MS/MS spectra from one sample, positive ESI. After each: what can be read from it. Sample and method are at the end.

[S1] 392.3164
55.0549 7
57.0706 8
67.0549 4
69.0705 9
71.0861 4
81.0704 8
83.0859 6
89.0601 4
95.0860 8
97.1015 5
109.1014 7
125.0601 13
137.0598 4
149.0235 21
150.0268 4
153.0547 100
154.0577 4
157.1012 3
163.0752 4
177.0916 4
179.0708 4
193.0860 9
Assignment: Low-mass fragments fit 153.0547 C8H9O3+, 125.0601 C7H9O2+, 109.1014 C8H13+, 95.0860 C7H11+, 83.0859 C6H11+, 81.0704 C6H9+. RT = 7.9 min

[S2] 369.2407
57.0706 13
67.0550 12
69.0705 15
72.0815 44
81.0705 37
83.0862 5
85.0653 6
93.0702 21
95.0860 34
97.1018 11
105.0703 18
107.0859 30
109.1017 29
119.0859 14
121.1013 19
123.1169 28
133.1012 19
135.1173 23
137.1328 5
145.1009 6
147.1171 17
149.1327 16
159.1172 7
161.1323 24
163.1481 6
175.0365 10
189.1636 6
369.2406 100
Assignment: Low-mass fragments fit 163.1481 C12H19+, 161.1323 C12H17+, 159.1172 C12H15+, 149.1327 C11H17+, 145.1009 C11H13+, 137.1328 C10H17+, 123.1169 C9H15+, 119.0859 C9H11+, 109.1017 C8H13+, 107.0859 C8H11+, 105.0703 C8H9+, 95.0860 C7H11+, 93.0702 C7H9+, 85.0653 C5H9O+, 81.0705 C6H9+. RT = 7.9 min

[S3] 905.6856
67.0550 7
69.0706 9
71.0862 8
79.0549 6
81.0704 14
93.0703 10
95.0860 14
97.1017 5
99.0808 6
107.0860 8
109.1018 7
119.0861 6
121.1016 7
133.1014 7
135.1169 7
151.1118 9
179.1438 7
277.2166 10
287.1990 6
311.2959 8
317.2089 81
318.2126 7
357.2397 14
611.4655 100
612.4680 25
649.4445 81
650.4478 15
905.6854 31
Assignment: Low-mass fragments fit 151.1118 C10H15O+, 119.0861 C9H11+, 107.0860 C8H11+, 99.0808 C6H11O+, 97.1017 C7H13+, 95.0860 C7H11+, 93.0703 C7H9+, 81.0704 C6H9+. RT = 8.5 min

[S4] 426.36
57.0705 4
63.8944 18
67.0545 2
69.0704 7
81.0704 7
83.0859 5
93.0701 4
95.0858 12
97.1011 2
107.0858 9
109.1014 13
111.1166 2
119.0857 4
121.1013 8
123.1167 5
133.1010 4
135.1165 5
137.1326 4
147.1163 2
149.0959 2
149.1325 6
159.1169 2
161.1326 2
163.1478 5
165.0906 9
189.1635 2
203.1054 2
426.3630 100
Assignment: Low-mass fragments fit 163.1478 C12H19+, 161.1326 C12H17+, 159.1169 C12H15+, 149.1325 C11H17+, 149.0959 C10H13O+, 137.1326 C10H17+, 123.1167 C9H15+, 119.0857 C9H11+, 111.1166 C8H15+, 109.1014 C8H13+, 107.0858 C8H11+, 97.1011 C7H13+, 95.0858 C7H11+, 93.0701 C7H9+, 83.0859 C6H11+, 81.0704 C6H9+, 69.0704 C5H9+, 67.0545 C5H7+. RT = 8.7 min

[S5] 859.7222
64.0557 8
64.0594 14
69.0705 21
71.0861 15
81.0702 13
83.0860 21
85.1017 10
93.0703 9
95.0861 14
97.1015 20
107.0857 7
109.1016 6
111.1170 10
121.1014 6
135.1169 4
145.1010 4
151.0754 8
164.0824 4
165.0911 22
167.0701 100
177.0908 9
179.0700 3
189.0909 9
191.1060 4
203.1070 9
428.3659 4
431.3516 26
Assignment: Low-mass fragments fit 151.0754 C9H11O2+, 111.1170 C8H15+, 109.1016 C8H13+, 107.0857 C8H11+, 97.1015 C7H13+, 95.0861 C7H11+, 93.0703 C7H9+, 85.1017 C6H13+, 83.0860 C6H11+, 81.0702 C6H9+, 71.0861 C5H11+. RT = 9.3 min

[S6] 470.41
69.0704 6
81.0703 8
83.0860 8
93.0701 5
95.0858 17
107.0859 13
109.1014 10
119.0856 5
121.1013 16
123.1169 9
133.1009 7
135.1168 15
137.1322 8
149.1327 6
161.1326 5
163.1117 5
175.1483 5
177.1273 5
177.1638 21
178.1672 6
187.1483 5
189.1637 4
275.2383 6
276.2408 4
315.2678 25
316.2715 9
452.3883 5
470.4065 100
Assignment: Low-mass fragments fit 163.1117 C11H15O+, 161.1326 C12H17+, 149.1327 C11H17+, 137.1322 C10H17+, 123.1169 C9H15+, 119.0856 C9H11+, 109.1014 C8H13+, 107.0859 C8H11+, 95.0858 C7H11+, 93.0701 C7H9+, 83.0860 C6H11+, 81.0703 C6H9+, 69.0704 C5H9+. RT = 10.0 min

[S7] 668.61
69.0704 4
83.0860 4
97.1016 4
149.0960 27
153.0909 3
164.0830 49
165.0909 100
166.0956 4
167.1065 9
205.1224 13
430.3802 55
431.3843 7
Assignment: Low-mass fragments fit 149.0960 C10H13O+. RT = 10.7 min

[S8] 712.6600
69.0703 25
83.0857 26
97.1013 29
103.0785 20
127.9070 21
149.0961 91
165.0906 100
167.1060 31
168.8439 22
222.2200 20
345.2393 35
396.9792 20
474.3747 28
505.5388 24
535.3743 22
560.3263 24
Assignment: Low-mass fragments fit 149.0961 C10H13O+, 97.1013 C7H13+, 83.0857 C6H11+, 69.0703 C5H9+. RT = 10.7 min

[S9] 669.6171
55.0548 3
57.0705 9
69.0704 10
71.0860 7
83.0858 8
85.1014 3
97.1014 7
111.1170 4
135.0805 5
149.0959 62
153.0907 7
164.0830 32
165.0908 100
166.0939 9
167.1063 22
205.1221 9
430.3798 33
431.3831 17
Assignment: Low-mass fragments fit 149.0959 C10H13O+, 97.1014 C7H13+, 83.0858 C6H11+, 71.0860 C5H11+, 69.0704 C5H9+. RT = 10.7 min

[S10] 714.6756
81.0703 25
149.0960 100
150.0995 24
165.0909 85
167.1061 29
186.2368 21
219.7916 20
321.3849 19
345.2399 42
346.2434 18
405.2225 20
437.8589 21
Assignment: Low-mass fragments fit 149.0960 C10H13O+, 81.0703 C6H9+. RT = 10.8 min

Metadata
Source: Euphorbiaceae
Instrument: Q-Exactive Plus
Preparation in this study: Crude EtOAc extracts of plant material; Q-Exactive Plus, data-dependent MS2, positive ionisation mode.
Study design: A collection of crude ethyl acetate extracts from New Caledonian Euphorbiaceae plant species, profiled by untargeted LC-MS/MS for natural product discovery and molecular networking. Each run is a different plant sample, so there is no designed comparison between conditions.
Material: plant crude extract
Method: Q-Exactive Plus, ddMS2, positive mode
Extract: ethyl acetate
Setting: New Caledonia
Dataset: New Caledonian Euphorbiaceae part1
Tags: euphorbiaceae, new-caledonia
